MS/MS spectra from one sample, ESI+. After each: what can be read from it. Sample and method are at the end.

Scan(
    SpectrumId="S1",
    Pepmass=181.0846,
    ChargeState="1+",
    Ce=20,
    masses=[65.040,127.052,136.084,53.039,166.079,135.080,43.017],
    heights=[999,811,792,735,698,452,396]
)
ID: Ion formula C10H13O3+; adduct and structure open. A better scan would help confirm this. Retention time: 685 s.

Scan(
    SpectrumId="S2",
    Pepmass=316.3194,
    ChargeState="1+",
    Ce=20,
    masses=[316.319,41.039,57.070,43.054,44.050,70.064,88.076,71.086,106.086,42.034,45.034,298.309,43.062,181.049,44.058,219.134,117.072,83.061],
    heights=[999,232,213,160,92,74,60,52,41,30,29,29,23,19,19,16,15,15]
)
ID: Likely formula C19H41NO2 ([M+H]+, ion C19H42NO2+). Class: Organonitrogen compounds. Confidence 0.89. Retention time: 683 s.
Structure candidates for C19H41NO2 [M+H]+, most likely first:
  2-[2-hydroxyethyl(pentadecyl)amino]ethanol, CCCCCCCCCCCCCCCN(CCO)CCO, p=44%
  2-[2-hydroxyethyl(13-methyltetradecyl)amino]ethanol, CC(C)CCCCCCCCCCCCN(CCO)CCO, p=4%
  not listed, p=52%
Peak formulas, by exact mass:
  41.039 = C3H5+
  42.034 = C2H4N+
  43.054 = C3H7+
  44.050 = C2H6N+
  45.034 = C2H5O+
  57.070 = C4H9+
  70.064 = C4H8N+
  71.086 = C5H11+
  106.086 = C4H12NO2+
  298.309 = C19H40NO+ (loss of H2O)
  316.319 = C19H42NO2+ (precursor)

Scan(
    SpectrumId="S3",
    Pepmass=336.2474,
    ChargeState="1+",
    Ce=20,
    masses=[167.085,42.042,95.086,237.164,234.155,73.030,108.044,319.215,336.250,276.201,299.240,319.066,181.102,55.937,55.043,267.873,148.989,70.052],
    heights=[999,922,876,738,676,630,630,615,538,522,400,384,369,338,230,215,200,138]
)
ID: Small ions: 108.044 C6H6NO+, 95.086 C7H11+. Retention time: 685 s.

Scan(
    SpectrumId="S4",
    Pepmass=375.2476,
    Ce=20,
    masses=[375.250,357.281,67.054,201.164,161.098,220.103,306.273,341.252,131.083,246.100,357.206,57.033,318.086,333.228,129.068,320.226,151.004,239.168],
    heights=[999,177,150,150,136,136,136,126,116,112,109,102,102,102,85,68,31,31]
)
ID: Small ions: 67.054 C5H7+, 57.033 C3H5O+. Retention time: 682 s.

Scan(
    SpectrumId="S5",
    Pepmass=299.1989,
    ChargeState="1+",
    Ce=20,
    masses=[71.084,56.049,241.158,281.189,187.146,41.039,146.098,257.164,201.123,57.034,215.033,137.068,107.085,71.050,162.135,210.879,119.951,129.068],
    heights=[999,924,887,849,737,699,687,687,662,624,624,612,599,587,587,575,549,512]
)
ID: Tentative composition C20H27O2+. Much of the strong signal is not assigned to this ion. Retention time: 682 s.

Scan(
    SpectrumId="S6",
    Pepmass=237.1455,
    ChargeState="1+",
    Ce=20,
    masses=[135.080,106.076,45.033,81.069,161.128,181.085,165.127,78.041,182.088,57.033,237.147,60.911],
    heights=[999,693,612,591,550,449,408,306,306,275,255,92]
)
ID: Small ions: 165.127 C11H17O+, 81.069 C6H9+, 57.033 C3H5O+, 45.033 C2H5O+. Retention time: 683 s.

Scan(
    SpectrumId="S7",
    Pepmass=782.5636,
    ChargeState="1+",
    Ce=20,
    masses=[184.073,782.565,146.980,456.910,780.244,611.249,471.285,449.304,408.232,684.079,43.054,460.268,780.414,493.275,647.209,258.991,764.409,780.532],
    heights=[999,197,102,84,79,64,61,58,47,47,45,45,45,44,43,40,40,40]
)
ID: Tentative composition C42H82NNaO8P+. Class: Glycerophospholipids. Confidence 0.85. Retention time: 685 s.
Peak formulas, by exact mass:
  43.054 = C3H7+
  471.285 = C25H44O6P+
  782.565 = C42H82NNaO8P+ (precursor)

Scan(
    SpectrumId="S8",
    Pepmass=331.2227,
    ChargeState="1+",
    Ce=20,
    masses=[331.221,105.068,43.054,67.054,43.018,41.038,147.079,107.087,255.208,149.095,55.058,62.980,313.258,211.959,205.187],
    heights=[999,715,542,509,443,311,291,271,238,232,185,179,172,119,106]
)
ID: Small ions: 149.095 C10H13O+, 67.054 C5H7+, 43.054 C3H7+, 43.018 C2H3O+, 41.038 C3H5+. Retention time: 684 s.

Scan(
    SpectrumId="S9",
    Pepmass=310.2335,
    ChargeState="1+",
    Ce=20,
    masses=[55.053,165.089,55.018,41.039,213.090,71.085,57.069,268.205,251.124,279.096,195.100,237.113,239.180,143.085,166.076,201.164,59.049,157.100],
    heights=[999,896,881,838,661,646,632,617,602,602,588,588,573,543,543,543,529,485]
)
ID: Ion formula C16H33NNaO3+; adduct and structure open. This ion alone may not settle the call. Retention time: 684 s.

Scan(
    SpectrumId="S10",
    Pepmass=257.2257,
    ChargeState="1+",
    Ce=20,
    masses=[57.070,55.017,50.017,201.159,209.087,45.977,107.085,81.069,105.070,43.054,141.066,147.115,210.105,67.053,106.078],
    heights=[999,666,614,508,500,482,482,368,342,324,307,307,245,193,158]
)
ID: Small ions: 107.085 C8H11+, 81.069 C6H9+, 57.070 C4H9+, 55.017 C3H3O+, 43.054 C3H7+. Retention time: 683 s.

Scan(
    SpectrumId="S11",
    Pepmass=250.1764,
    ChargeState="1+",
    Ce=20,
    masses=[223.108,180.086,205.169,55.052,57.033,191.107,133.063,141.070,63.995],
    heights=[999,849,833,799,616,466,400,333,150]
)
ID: Ion formula C13H25NNaO2+; adduct and structure open. This ion alone may not settle the call. Much of the strong signal is not assigned to this ion. Retention time: 682 s.

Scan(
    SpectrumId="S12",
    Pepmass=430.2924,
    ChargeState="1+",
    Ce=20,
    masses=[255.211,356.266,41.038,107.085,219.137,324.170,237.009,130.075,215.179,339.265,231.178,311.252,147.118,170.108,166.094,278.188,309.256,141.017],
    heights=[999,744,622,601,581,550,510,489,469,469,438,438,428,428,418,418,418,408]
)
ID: Tentative composition C26H40NO4+. A better scan would help confirm this. Confidence 0.78. Retention time: 683 s.
Peak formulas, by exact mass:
  41.038 = C3H5+
  107.085 = C8H11+
  141.017 = C6H5O4+
  170.108 = C13H14+•
  215.179 = C16H23+
  219.137 = C14H19O2+
  255.211 = C19H27+
  278.188 = C17H26O3+•
  309.256 = C23H33+

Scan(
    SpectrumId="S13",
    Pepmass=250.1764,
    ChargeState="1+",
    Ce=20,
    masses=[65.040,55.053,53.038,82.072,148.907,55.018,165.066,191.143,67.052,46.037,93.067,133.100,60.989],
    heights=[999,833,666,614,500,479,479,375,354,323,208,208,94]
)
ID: Ion formula C13H25NNaO2+; adduct and structure open. This ion alone may not settle the call. Retention time: 683 s.

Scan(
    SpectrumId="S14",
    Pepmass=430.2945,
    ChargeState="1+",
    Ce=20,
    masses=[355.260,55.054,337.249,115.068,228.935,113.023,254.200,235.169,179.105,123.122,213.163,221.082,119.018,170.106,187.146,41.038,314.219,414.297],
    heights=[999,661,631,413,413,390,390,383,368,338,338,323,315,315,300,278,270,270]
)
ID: Tentative composition C26H40NO4+. A better scan would help confirm this. Much of the strong signal is not assigned to this ion. Retention time: 686 s.

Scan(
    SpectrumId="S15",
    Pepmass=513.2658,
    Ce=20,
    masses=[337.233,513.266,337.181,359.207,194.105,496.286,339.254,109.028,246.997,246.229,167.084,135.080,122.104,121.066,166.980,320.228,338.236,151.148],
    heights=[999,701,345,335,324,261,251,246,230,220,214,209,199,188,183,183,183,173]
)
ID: Precursor loses C6H8O6 to 337.233. Small ions: 135.080 C9H11O+, 109.028 C6H5O2+. Retention time: 685 s.

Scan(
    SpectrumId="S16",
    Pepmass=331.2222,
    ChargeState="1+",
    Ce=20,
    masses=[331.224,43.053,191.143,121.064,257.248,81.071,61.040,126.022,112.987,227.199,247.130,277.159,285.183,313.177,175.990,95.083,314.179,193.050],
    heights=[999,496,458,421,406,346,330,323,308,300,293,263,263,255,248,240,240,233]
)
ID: Small ions: 121.064 C8H9O+. Retention time: 685 s.

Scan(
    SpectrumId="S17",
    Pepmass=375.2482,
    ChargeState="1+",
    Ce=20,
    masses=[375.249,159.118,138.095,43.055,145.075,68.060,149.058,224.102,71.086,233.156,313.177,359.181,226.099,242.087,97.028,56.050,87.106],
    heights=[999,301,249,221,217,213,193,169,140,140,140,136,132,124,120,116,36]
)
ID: Small ions: 145.075 C9H9N2+, 97.028 C5H5O2+, 71.086 C5H11+, 56.050 C3H6N+, 43.055 C3H7+. Retention time: 683 s.

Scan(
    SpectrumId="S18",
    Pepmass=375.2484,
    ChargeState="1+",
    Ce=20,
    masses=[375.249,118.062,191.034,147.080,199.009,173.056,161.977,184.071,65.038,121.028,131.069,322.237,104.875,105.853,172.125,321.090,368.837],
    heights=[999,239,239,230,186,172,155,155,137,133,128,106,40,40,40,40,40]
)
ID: Ranked ion formulas (unconfirmed): C21H36NaO4+ (score 0.12, explains 54%). Small ions: 131.069 C6H11O3+, 65.038 C5H5+. Retention time: 684 s.

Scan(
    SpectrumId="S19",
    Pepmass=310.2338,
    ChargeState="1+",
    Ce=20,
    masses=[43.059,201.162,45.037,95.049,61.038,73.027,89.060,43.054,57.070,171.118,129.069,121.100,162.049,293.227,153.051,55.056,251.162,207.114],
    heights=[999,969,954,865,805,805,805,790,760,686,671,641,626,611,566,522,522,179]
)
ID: Precursor loses C3H9N to 251.162. Small ions: 95.049 C6H7O+, 57.070 C4H9+, 43.054 C3H7+. Retention time: 683 s.

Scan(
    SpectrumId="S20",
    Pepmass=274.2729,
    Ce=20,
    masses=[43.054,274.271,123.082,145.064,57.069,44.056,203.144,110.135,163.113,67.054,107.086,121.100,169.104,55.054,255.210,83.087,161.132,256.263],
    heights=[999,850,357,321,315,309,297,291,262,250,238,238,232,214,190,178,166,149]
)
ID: Precursor loses H2O to 256.263. Small ions: 67.054 C5H7+, 55.054 C4H7+, 43.054 C3H7+. Retention time: 685 s.

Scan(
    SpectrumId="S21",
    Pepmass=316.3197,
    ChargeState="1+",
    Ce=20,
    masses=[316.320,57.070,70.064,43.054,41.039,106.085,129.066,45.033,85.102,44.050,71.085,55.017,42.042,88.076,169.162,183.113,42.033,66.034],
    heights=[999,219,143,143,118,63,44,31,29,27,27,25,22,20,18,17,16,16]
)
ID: Likely formula C19H41NO2 ([M+H]+, ion C19H42NO2+). Class: Organonitrogen compounds. Confidence 0.89. Retention time: 682 s.
Structure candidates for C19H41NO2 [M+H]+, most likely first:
  2-[2-hydroxyethyl(pentadecyl)amino]ethanol, CCCCCCCCCCCCCCCN(CCO)CCO, p=44%
  2-[2-hydroxyethyl(13-methyltetradecyl)amino]ethanol, CC(C)CCCCCCCCCCCCN(CCO)CCO, p=4%
  not listed, p=52%
Peak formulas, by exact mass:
  41.039 = C3H5+
  43.054 = C3H7+
  44.050 = C2H6N+
  45.033 = C2H5O+
  55.017 = C3H3O+
  57.070 = C4H9+
  70.064 = C4H8N+
  71.085 = C5H11+
  88.076 = C4H10NO+
  316.320 = C19H42NO2+ (precursor)

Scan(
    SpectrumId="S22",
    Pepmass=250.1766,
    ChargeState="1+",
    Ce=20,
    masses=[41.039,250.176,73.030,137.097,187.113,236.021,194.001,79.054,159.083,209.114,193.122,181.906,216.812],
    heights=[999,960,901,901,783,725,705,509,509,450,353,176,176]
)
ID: Ion formula C13H25NNaO2+; adduct and structure open. This ion alone may not settle the call. Retention time: 683 s.

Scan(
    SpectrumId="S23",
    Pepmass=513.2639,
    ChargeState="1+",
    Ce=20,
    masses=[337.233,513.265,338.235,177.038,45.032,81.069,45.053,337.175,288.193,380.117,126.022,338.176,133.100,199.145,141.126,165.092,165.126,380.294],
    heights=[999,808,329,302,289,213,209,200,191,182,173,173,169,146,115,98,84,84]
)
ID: Precursor loses C6H8O6 to 337.233. Small ions: 81.069 C6H9+. Retention time: 685 s.

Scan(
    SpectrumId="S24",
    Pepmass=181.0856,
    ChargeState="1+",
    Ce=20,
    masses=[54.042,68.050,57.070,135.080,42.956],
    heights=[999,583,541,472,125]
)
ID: Precursor loses CH2O2 to 135.080. Small ions: 135.080 C9H11O+, 57.070 C4H9+. Retention time: 686 s.

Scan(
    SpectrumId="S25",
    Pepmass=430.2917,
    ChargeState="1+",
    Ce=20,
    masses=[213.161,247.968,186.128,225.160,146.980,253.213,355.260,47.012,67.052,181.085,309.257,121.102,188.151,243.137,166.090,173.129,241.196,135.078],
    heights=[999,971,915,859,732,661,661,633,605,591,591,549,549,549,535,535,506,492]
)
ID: Tentative composition C26H40NO4+. A better scan would help confirm this. Much of the strong signal is not assigned to this ion. Retention time: 685 s.

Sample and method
Source: Homo sapiens
Mass spectrometer: Bruker TIMS tof MS
Run details: extract: FASP residue (concentrate); material: urine; chromatography: Reversed phase; Bruker Intensity Solo 1.8 C18-2 (2.1 × 100 mm 1.8 μm 90 Å)
Dataset: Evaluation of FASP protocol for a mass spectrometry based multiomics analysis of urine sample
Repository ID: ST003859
